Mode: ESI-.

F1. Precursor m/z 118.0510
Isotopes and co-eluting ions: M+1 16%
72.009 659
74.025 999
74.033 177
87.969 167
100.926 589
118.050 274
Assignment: Precursor loses C2H6O to 72.009. No formula scored well. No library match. Retention time: 339 s. CE 57.

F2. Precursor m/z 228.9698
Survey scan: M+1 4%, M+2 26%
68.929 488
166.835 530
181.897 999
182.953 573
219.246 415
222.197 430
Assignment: Reads as inorganic or metal-containing ion. Retention time: 652 s. CE 57.

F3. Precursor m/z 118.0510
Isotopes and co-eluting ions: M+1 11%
72.009 685 C2H2NO2- (C2H6O lost)
73.029 168 C3H5O2- (CH3NO lost)
74.025 999 C2H4NO2- glycinate
74.033 348
100.926 560
118.050 278 C4H8NO3- precursor
Assignment: Likely threonine, CC(O)C(N)C(=O)O (C4H9NO3, [M-H]-). Retention time: 369 s. CE 57.
Possible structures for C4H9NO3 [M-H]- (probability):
threonine, CC(O)C(N)C(=O)O 88%
2,3-dihydroxybutanamide, CC(O)C(O)C(N)=O 4%
something else 8%

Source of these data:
Organism listed for the study: Eggerthella lenta
Mass spectrometer: Thermo Q Exactive HF hybrid Orbitrap
Run details: material: Bacterial culture supernatant; time: 44; sample: HR_2243_TP3i_3
Project: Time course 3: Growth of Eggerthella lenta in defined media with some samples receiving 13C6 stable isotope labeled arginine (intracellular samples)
